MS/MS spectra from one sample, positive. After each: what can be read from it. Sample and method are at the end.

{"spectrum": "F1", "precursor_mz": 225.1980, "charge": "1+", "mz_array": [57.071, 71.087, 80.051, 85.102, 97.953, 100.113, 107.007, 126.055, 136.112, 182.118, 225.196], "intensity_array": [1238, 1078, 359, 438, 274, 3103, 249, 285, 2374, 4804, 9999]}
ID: Low-mass fragments fit 100.113 C6H14N+, 85.102 C6H13+, 80.051 C5H6N+, 71.087 C5H11+, 57.071 C4H9+. tR 1406 s.

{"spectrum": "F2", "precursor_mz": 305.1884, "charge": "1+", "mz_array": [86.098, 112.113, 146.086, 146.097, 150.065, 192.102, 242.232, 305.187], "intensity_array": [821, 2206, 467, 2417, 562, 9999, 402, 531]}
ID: Low-mass fragments fit 112.113 C7H14N+, 86.098 C5H12N+. tR 1410 s.

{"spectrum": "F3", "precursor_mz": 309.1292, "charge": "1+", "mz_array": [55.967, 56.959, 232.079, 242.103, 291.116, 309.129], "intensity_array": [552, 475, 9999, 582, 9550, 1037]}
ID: Unknown. tR 1412 s.

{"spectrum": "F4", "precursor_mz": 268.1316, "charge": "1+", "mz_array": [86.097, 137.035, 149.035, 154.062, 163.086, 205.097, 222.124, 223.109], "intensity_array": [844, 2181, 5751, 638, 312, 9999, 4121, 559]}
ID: Low-mass fragments fit 86.097 C5H12N+. tR 1416 s.

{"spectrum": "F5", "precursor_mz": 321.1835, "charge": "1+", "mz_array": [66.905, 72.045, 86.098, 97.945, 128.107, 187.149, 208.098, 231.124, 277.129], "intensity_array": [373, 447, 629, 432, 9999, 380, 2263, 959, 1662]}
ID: Low-mass fragments fit 86.098 C5H12N+. tR 1417 s.

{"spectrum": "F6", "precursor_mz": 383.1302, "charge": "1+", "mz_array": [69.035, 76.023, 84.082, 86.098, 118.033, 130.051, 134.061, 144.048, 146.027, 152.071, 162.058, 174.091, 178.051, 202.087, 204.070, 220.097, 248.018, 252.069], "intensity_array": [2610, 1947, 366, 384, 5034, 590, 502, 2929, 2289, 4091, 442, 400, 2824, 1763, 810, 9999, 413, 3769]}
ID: No annotation. tR 1422 s.

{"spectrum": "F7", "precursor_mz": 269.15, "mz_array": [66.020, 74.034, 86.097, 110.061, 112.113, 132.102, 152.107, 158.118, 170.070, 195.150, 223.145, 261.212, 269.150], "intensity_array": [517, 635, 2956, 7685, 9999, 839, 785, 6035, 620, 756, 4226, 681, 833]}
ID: Low-mass fragments fit 112.113 C7H14N+, 86.097 C5H12N+. tR 1423 s.

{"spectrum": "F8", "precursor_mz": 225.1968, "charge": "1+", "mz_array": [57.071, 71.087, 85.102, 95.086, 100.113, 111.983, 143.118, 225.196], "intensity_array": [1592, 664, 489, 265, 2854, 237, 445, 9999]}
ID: Low-mass fragments fit 100.113 C6H14N+, 85.102 C6H13+, 71.087 C5H11+, 57.071 C4H9+. tR 1434 s.

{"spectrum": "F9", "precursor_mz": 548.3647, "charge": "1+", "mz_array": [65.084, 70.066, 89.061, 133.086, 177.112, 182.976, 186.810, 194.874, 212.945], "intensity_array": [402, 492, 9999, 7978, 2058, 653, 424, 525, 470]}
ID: Low-mass fragments fit 89.061 C4H9O2+. tR 1434 s.

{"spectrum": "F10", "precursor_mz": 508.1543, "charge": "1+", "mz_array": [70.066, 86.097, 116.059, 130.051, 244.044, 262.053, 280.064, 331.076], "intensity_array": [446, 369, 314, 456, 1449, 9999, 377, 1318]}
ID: Unknown. tR 1436 s.

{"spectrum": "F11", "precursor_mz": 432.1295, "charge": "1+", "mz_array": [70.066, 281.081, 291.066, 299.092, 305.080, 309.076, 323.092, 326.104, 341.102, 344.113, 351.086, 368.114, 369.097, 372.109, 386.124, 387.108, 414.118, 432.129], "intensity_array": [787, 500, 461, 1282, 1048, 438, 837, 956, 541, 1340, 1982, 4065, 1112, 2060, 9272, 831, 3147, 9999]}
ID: Low-mass fragments fit 70.066 C4H8N+. tR 1437 s.

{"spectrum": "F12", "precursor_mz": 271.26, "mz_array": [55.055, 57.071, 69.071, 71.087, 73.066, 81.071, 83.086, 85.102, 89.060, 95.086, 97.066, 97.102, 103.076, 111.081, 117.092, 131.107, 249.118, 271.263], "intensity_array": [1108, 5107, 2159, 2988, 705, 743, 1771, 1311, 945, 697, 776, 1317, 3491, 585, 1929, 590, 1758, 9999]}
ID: Low-mass fragments fit 71.087 C5H11+, 69.071 C5H9+, 57.071 C4H9+, 55.055 C4H7+. tR 1438 s.

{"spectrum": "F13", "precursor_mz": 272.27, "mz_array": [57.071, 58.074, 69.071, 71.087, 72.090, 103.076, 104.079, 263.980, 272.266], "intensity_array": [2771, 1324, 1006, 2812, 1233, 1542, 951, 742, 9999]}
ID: Tentative composition C17H35O2+. The selected precursor is its M+1 isotope peak. Confidence 0.73. tR 1439 s.

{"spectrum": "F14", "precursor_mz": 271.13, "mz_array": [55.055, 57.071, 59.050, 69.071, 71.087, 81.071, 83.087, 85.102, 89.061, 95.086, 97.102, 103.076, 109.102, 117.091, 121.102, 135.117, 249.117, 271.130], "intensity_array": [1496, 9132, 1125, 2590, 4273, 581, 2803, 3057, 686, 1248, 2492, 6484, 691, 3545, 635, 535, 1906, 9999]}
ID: Low-mass fragments fit 97.102 C7H13+, 95.086 C7H11+, 89.061 C4H9O2+, 85.102 C6H13+, 83.087 C6H11+, 81.071 C6H9+, 71.087 C5H11+, 69.071 C5H9+, 59.050 C3H7O+, 57.071 C4H9+, 55.055 C4H7+. tR 1442 s.

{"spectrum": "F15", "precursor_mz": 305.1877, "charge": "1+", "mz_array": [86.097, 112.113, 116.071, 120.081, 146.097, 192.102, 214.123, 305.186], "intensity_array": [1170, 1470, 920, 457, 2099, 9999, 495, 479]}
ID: Low-mass fragments fit 116.071 C5H10NO2+, 112.113 C7H14N+, 86.097 C5H12N+. tR 1445 s.

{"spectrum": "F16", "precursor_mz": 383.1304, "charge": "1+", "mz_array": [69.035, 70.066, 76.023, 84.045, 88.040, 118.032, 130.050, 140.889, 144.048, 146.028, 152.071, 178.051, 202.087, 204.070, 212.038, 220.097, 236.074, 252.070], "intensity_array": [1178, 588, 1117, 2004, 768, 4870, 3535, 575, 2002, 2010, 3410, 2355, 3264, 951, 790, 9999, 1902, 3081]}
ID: Low-mass fragments fit 88.040 C3H6NO2+, 84.045 C4H6NO+, 70.066 C4H8N+. tR 1450 s.

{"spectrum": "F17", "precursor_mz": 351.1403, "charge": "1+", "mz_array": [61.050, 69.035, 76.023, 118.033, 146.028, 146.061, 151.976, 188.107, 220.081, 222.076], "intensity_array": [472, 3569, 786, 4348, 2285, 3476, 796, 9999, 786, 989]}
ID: No annotation. tR 1453 s.

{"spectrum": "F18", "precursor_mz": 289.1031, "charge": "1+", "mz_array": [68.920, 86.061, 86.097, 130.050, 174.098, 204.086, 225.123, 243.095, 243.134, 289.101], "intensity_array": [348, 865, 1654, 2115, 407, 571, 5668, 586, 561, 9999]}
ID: Low-mass fragments fit 86.097 C5H12N+, 86.061 C4H8NO+. tR 1454 s.

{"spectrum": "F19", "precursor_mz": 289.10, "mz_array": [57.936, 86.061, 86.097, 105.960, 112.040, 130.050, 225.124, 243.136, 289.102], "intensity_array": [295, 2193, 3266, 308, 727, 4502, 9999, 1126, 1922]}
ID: Low-mass fragments fit 86.097 C5H12N+, 86.061 C4H8NO+. tR 1459 s.

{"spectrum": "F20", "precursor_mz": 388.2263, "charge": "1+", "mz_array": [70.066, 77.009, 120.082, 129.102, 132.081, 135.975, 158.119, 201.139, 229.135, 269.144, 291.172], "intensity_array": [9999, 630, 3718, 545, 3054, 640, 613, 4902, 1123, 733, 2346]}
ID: Low-mass fragments fit 70.066 C4H8N+. tR 1459 s.

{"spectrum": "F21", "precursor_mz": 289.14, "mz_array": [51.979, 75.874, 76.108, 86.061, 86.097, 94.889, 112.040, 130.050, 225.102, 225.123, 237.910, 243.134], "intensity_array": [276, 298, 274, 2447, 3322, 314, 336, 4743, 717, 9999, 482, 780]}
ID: Low-mass fragments fit 86.097 C5H12N+, 86.061 C4H8NO+. tR 1461 s.

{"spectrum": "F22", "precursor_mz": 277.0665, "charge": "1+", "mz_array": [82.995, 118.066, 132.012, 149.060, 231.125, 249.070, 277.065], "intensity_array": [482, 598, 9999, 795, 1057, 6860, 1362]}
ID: No annotation. tR 1463 s.

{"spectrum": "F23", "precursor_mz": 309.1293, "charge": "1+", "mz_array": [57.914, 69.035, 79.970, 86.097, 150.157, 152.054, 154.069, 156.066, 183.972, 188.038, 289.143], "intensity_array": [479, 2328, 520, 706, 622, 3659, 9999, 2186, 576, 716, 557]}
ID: Low-mass fragments fit 86.097 C5H12N+. tR 1463 s.

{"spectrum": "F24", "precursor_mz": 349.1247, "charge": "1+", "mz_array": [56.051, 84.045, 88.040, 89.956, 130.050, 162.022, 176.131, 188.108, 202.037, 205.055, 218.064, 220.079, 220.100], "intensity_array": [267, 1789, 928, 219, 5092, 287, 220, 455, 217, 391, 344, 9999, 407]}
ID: Low-mass fragments fit 88.040 C3H6NO2+, 84.045 C4H6NO+. tR 1465 s.

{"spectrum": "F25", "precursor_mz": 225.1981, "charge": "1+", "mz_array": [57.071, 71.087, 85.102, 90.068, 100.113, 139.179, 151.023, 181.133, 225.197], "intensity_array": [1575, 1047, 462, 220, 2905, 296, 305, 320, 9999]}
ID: Low-mass fragments fit 100.113 C6H14N+, 85.102 C6H13+, 71.087 C5H11+, 57.071 C4H9+. tR 1472 s.

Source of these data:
Source: Streptomyces coelicolor
Acquired on: Diones UltiMate 3000
Preparation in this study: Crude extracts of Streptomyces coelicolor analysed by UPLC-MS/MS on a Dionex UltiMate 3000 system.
Title: Streptomyces data August 2019
Repository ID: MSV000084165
